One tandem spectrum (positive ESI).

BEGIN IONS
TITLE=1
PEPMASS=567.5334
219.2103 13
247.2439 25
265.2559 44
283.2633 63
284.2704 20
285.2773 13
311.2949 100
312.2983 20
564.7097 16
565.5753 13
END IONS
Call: Ion formula C36H71O4+; adduct and structure open. Class: Fatty Acyls. This scan alone may not settle the call. Confidence 0.94. It comes off at 561 s.
Assigned peaks: 219.2103: C16H27+; 247.2439: C18H31+; 265.2559: C18H33O+; 283.2633: C18H35O2+; 311.2949: C20H39O2+

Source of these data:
Organism or sample type: Homo sapiens
Mass spectrometer: impact
Study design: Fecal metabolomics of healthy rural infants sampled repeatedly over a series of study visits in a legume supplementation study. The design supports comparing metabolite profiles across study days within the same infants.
Time: day 24
Material: feces
Clinical group: healthy
Method: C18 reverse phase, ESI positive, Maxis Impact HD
Extract: ethanol-water (9:1)
Dataset: Malawi Legume Study
